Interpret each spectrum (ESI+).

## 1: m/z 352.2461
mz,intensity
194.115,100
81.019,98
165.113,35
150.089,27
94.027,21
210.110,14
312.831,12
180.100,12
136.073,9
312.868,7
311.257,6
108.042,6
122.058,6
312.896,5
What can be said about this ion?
Likely formula C18H35NO4 ([M+Na]+, ion C18H35NNaO4+). RT 487 s.
Fragment ions: m/z 81.019 CH5O4+ | m/z 94.027 C3H5NNaO+ | m/z 108.042 C4H7NNaO+ | m/z 122.058 C5H9NNaO+ | m/z 136.073 C6H11NNaO+ | m/z 150.089 C7H13NNaO+ | m/z 165.113 C7H17O4+ | m/z 180.100 C8H15NNaO2+ | m/z 194.115 C9H17NNaO2+ | m/z 210.110 C9H17NNaO3+
Chance of each structure for C18H35NO4 [M+Na]+: 0.19 CCCCCCCCC1OOC(CCCCCCCC(N)=O)O1 (in silico) | 0.81 not listed

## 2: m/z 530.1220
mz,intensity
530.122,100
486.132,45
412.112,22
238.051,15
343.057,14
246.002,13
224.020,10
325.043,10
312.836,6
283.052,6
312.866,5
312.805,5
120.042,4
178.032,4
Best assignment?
Likely formula C23H29N3O4S3 ([M+Na]+, ion C23H29N3NaO4S3+). Class: Carboxylic acids and derivatives. Another ion of the same compound would help confirm this. RT 477 s.
Fragment ions: m/z 120.042 C5H7NNaO+ | m/z 178.032 C9H8NOS+ | m/z 224.020 C10H10NOS2+ | m/z 325.043 C15H14N2NaOS2+ | m/z 486.132 C22H29N3NaO2S3+ loss of CO2 | m/z 530.122 C23H29N3NaO4S3+ precursor

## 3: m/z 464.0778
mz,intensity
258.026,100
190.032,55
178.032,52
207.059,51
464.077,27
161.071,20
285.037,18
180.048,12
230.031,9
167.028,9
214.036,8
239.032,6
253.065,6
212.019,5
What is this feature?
Likely formula C20H21N3O4S3 ([M+H]+, ion C20H22N3O4S3+). RT 458 s.
Fragment ions: m/z 161.071 C9H9N2O+ | m/z 167.028 C7H7N2OS+ | m/z 178.032 C9H8NOS+ | m/z 180.048 C9H10NOS+ | m/z 190.032 C10H8NOS+ | m/z 207.059 C10H11N2OS+ | m/z 212.019 C9H10NOS2+ | m/z 214.036 C9H12NOS2+ | m/z 230.031 C9H12NO2S2+ | m/z 239.032 C10H11N2OS2+ | m/z 258.026 C10H12NO3S2+ | m/z 464.077 C20H22N3O4S3+ precursor

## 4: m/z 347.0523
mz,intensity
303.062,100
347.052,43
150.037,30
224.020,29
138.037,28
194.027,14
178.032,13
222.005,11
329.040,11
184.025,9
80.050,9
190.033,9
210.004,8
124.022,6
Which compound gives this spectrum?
Losses from the precursor: CO2 to 303.062. Ranked ion formulas (unconfirmed): C16H15N2O3S2+ (score 0.50, explains 88%). If right, neutral C16H14N2O3S2, [M+H]+. If C16H15N2O3S2+: assigned ions: 303.062 C15H15N2OS2+, 224.020 C10H10NOS2+, 222.005 C10H8NOS2+, 210.004 C9H8NOS2+, 194.027 C9H8NO2S+, 190.033 C10H8NOS+, 184.025 C8H10NS2+, 178.032 C9H8NOS+, 150.037 C8H8NS+, 138.037 C7H8NS+, 124.022 C6H6NS+, 80.050 C5H6N+. RT 451 s.

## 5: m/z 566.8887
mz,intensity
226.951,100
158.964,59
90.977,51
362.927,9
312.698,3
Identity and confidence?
Reads as inorganic or metal-containing ion. RT 586 s.

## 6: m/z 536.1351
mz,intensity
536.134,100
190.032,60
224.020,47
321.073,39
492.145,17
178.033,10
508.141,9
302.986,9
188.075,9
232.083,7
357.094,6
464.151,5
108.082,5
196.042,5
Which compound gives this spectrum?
Losses from the precursor: CO to 508.141, CO2 to 492.145. Low-mass fragments fit 108.082 C7H10N+. RT 466 s.

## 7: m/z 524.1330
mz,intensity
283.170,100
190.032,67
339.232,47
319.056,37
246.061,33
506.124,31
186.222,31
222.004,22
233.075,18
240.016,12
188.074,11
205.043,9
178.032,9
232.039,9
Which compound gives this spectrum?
Losses from the precursor: H2O to 506.124. Ranked ion formulas (unconfirmed): C24H31NO6PS2+ (score 0.46, explains 89%). RT 451 s.

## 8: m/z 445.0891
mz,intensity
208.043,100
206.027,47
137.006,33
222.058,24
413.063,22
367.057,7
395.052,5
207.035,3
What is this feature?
Ion formula probably C21H21N2O5S2+. RT 452 s.
Fragment ions: m/z 137.006 C7H5OS+ | m/z 206.027 C10H8NO2S+ | m/z 208.043 C10H10NO2S+ | m/z 222.058 C11H12NO2S+ | m/z 367.057 C19H15N2O2S2+ loss of C2H6O3 | m/z 395.052 C20H15N2O3S2+ loss of CH6O2 | m/z 413.063 C20H17N2O4S2+ loss of CH4O

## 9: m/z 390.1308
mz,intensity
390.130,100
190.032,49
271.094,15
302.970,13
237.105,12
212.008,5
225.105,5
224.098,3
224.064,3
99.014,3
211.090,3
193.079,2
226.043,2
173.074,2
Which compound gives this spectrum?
Ion formula probably C19H24N3O2S2+. RT 477 s.
Fragment ions: m/z 190.032 C10H8NOS+ | m/z 193.079 C10H13N2S+ | m/z 211.090 C10H15N2OS+ | m/z 212.008 C8H8N2OS2+• | m/z 226.043 C12H8N3S+ | m/z 237.105 C12H17N2OS+ | m/z 271.094 C12H19N2OS2+ | m/z 390.130 C19H24N3O2S2+ precursor

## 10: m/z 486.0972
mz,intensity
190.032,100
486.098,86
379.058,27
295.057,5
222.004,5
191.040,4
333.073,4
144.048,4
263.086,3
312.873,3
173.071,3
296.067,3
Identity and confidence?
Likely formula C23H23N3O3S3 ([M+H]+, ion C23H24N3O3S3+). RT 495 s.
Fragment ions: m/z 190.032 C10H8NOS+ | m/z 222.004 C10H8NOS2+ | m/z 379.058 C20H15N2O2S2+ | m/z 486.098 C23H24N3O3S3+ precursor

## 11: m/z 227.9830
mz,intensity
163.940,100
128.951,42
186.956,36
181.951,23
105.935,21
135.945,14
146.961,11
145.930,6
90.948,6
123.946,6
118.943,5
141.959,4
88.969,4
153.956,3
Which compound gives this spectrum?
Reads as inorganic or metal-containing ion. RT 709 s.

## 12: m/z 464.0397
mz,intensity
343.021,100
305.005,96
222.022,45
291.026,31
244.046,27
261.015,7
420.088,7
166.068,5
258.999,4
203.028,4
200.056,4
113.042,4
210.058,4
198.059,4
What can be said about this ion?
Ranked ion formulas (unconfirmed): C18H14N3O10S+ (score 0.29, explains 96%). RT 446 s.

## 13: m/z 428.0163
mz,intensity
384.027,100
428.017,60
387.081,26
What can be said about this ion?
Ion formula probably C17H15N3NaO3S3+. Another ion of the same compound would help confirm this. RT 449 s.
Fragment ions: m/z 384.027 C16H15N3NaOS3+ loss of CO2 | m/z 428.017 C17H15N3NaO3S3+ precursor

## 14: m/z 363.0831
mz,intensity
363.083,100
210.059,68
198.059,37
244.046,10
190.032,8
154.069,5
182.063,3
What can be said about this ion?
Likely formula C17H18N2O3S2 ([M+H]+, ion C17H19N2O3S2+). RT 457 s.
Fragment ions: m/z 154.069 C8H12NS+ | m/z 182.063 C9H12NOS+ | m/z 190.032 C10H8NOS+ | m/z 198.059 C9H12NO2S+ | m/z 210.059 C10H12NO2S+ | m/z 244.046 C10H14NO2S2+ | m/z 363.083 C17H19N2O3S2+ precursor

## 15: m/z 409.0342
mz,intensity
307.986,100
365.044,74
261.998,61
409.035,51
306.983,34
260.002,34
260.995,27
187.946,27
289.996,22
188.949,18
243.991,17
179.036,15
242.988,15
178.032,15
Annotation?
Likely iron adduct ion: FeC9H23NO11S+. RT 450 s.

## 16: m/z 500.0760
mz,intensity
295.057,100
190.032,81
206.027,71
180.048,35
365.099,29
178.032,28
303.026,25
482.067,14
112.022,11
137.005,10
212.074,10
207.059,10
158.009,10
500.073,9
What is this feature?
Losses from the precursor: H2O to 482.067. Ranked ion formulas (unconfirmed): C22H18N3O9S+ (score 0.17, explains 100%). RT 460 s.

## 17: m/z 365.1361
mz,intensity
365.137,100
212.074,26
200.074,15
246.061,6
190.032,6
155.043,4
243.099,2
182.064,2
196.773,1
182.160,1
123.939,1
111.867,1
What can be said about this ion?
Ranked ion formulas (unconfirmed): C18H25N2O2S2+ (score 0.39, explains 70%). RT 473 s.

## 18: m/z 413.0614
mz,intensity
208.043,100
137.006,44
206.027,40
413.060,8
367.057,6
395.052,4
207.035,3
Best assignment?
Likely iron adduct ion: FeC12H23NO11+. RT 462 s.

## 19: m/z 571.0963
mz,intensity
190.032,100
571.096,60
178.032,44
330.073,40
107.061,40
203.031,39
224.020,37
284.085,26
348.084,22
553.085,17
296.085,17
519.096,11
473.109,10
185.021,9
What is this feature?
Losses from the precursor: H2O to 553.085. Low-mass fragments fit 107.061 C6H7N2+. RT 481 s.

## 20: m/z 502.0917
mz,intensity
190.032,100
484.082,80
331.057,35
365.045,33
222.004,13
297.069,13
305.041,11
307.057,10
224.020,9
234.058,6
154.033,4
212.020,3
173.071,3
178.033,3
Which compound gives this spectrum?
Losses from the precursor: H2O to 484.082. Ranked ion formulas (unconfirmed): C22H20N3O9S+ (score 0.24, explains 100%). RT 469 s.

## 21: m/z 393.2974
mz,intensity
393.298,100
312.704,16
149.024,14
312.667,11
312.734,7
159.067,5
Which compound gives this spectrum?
Ion formula probably C22H42NaO4+. RT 561 s.

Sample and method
Organism: Escherichia coli
Mass spectrometer: Q Exactive
Preparation in this study: Culture extracts and standards analysed by LC-MS on a Q Exactive, native mode or chelomics mode with post-column metal (Fe, Cu, Zn) addition.
Run details: material: culture extract; method: chelomics; strain: Nissle; treatment: domoic acid
Title: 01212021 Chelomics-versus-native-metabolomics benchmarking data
